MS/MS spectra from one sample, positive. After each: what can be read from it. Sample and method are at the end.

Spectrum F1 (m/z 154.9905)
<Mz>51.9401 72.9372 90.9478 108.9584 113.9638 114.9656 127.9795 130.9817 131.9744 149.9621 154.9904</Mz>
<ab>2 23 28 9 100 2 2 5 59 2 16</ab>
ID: Likely inorganic or metal-containing ion. Confidence 0.80. Eluted at 59 s. Collision energy 30.

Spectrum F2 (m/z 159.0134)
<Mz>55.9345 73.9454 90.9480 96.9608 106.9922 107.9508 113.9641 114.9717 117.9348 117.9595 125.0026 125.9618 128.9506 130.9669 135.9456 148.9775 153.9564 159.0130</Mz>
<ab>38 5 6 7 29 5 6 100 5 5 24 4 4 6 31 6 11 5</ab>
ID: Likely inorganic or metal-containing ion. Confidence 0.80. The spectrum may be mixed. Eluted at 59 s. Collision energy 30.

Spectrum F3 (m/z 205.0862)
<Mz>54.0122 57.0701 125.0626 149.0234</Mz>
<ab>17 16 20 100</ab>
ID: Precursor loses C4H8 to 149.0234. Ion formula C12H13O3+; adduct and structure open. Confidence 0.97. Eluted at 60 s. Collision energy 30.
Structure candidates for C12H14O4 [M+H-H2O]+, most likely first: Diethyl phthalate, CCOC(=O)c1ccccc1C(=O)OCC: 0.30; Monobutyl phthalate, CCCCOC(=O)c1ccccc1C(=O)O: 0.07; none of these: 0.63

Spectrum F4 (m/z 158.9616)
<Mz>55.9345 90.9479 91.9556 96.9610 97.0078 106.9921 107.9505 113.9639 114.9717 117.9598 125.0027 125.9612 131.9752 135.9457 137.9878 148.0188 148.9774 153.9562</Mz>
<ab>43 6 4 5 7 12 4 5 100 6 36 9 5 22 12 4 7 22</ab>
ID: Likely inorganic or metal-containing ion. Confidence 0.80. Eluted at 60 s. Collision energy 30.

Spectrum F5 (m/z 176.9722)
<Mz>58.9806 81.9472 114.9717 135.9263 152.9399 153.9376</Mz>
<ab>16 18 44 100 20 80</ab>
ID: Likely inorganic or metal-containing ion. Confidence 0.80. The spectrum may be mixed. Eluted at 60 s. Collision energy 30.

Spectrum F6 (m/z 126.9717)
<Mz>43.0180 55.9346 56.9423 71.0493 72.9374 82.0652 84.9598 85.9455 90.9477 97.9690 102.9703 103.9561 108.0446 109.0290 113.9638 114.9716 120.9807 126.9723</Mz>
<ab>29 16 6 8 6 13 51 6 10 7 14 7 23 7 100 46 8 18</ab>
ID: Likely inorganic or metal-containing ion. Confidence 0.80. Eluted at 60 s. Collision energy 30.

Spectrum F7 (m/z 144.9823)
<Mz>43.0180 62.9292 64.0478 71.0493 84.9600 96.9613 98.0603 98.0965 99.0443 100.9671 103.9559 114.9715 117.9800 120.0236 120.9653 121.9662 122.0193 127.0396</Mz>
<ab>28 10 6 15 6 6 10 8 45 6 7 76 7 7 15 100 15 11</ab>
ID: Precursor loses CH2O to 114.9715. Formula: undetermined. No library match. Eluted at 60 s. Collision energy 30.

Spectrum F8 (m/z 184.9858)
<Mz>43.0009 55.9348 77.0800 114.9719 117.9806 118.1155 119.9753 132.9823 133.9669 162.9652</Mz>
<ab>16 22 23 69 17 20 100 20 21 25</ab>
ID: Likely inorganic or metal-containing ion. Confidence 0.65. Eluted at 60 s. Collision energy 30.

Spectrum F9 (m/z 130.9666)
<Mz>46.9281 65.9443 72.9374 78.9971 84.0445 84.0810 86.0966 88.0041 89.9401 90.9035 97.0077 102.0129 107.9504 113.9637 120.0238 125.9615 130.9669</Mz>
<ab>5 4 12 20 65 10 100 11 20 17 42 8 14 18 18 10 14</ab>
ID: Likely iron adduct ion: FeC2H5NO2+. A better scan would help confirm this. Confidence 0.95. Eluted at 60 s. Collision energy 30.

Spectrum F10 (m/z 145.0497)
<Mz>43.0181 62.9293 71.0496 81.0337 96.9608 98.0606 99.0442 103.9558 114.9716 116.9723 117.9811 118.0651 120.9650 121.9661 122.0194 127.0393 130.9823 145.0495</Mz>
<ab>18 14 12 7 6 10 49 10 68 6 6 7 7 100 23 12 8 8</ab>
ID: Precursor loses CH2O2 to 99.0442. Fragment formulas: 127.0393 C6H7O3+, 99.0442 C5H7O2+, 81.0337 C5H5O+, 71.0496 C4H7O+, 43.0181 C2H3O+. Ion formula C6H9O4+; adduct and structure open. Some main peaks are unassigned, so the spectrum may be mixed. The spectrum may be mixed. Eluted at 60 s. Collision energy 30.

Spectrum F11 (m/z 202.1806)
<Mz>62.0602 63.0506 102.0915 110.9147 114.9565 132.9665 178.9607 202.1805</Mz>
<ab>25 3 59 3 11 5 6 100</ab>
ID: Likely 4-Hydroxy-1-(2-hydroxyethyl)-2,2,6,6-tetramethylpiperidine, CC1(C)CC(O)CC(C)(C)N1CCO (C11H23NO2, [M+H]+). Class: Piperidines. Confidence 0.75. Eluted at 61 s. Collision energy 30.
Structure candidates for C11H23NO2 [M+H]+, most likely first: 4-Hydroxy-1-(2-hydroxyethyl)-2,2,6,6-tetramethylpiperidine, CC1(C)CC(O)CC(C)(C)N1CCO: 0.75; 1-(2-hydroxyethyl)-2,2,5,6-tetramethylpiperidin-4-ol, CC1C(O)CC(C)(C)N(CCO)C1C: 0.04; 1-(2-hydroxyethyl)-2,2,5,5-tetramethylpiperidin-4-ol, CC1(C)CN(CCO)C(C)(C)CC1O: 0.04; none of these: 0.17

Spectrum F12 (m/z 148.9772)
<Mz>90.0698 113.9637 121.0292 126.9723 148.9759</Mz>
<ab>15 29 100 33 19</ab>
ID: Likely iron adduct ion: FeC3H6N2Na+. A better scan would help confirm this. Confidence 0.94. The spectrum may be mixed. Eluted at 61 s. Collision energy 30.

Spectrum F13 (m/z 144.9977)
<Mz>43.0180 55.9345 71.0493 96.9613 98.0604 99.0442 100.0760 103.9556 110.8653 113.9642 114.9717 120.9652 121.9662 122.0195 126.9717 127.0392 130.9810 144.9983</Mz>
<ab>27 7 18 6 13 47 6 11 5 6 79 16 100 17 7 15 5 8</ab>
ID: Formula: undetermined. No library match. The spectrum may be mixed. Eluted at 61 s. Collision energy 30.

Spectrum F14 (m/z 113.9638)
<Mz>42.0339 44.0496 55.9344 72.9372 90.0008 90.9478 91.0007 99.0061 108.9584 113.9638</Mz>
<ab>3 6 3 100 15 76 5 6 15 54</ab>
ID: Likely iron adduct ion: FeC2H4NO+. Confidence 0.97. Eluted at 61 s. Collision energy 30.

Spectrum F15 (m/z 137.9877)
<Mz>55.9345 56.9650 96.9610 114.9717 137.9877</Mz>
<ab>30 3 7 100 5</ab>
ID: Likely inorganic or metal-containing ion. Confidence 0.80. Eluted at 61 s. Collision energy 30.

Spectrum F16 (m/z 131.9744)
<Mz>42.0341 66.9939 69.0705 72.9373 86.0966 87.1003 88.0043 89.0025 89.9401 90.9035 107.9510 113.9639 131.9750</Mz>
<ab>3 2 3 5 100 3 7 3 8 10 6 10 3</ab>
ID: Likely iron adduct ion: FeC2H6NO2+. A better scan would help confirm this. Confidence 0.95. The spectrum may be mixed. Eluted at 61 s. Collision energy 30.

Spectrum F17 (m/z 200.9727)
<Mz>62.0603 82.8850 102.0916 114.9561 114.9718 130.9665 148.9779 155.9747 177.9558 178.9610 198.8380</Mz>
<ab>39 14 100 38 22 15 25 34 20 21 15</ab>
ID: Likely inorganic or metal-containing ion. A better scan would help confirm this. Confidence 0.78. Eluted at 62 s. Collision energy 30.

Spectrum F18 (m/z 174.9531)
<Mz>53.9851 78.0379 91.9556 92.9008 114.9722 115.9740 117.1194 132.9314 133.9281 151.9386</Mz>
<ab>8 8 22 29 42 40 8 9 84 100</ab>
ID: Likely inorganic or metal-containing ion. Confidence 0.80. Eluted at 62 s. Collision energy 30.

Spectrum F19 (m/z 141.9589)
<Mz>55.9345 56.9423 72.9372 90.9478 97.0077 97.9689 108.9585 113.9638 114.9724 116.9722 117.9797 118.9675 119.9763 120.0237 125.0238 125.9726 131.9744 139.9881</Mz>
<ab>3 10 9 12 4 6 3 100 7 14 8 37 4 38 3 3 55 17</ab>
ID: Likely inorganic or metal-containing ion. Confidence 0.80. Eluted at 62 s. Collision energy 30.

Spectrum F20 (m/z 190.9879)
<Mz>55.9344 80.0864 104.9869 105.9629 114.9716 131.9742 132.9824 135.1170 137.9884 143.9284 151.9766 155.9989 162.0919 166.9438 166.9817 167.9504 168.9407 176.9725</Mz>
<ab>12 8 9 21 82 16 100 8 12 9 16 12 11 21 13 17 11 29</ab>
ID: Likely inorganic or metal-containing ion. Confidence 0.80. Eluted at 62 s. Collision energy 30.

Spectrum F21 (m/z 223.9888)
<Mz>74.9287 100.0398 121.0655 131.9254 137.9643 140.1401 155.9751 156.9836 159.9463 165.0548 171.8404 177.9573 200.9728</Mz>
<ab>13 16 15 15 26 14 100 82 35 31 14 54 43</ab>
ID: Likely inorganic or metal-containing ion. A better scan would help confirm this. Confidence 0.78. Eluted at 62 s. Collision energy 30.

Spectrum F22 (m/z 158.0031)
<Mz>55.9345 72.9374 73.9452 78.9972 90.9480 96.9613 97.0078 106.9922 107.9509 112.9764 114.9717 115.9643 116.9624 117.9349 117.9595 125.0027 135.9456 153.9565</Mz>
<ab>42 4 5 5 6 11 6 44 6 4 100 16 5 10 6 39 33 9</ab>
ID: Likely inorganic or metal-containing ion. Confidence 0.80. Eluted at 63 s. Collision energy 30.

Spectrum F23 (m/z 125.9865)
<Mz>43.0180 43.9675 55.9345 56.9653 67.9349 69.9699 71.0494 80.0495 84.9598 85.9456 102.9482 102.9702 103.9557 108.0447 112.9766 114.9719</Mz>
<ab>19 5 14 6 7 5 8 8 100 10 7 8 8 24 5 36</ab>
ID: Likely inorganic or metal-containing ion. Confidence 0.80. Eluted at 63 s. Collision energy 30.

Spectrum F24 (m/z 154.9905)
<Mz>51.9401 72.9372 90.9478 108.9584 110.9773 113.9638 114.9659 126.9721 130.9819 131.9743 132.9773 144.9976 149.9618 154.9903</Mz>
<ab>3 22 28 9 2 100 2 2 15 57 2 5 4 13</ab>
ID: Likely inorganic or metal-containing ion. Confidence 0.80. Eluted at 64 s. Collision energy 30.

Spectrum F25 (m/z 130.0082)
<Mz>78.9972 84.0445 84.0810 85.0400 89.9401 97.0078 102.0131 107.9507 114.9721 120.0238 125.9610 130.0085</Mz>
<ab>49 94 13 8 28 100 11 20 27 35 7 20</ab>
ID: Formula: undetermined. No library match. The spectrum may be mixed. Eluted at 64 s. Collision energy 30.

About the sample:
MS platform: Thermo Orbitrap Exploris 120
Group: psychrophile
Strain: isolate B61
Method: positive ion mode
Material: sterilized milk culture
Treatment: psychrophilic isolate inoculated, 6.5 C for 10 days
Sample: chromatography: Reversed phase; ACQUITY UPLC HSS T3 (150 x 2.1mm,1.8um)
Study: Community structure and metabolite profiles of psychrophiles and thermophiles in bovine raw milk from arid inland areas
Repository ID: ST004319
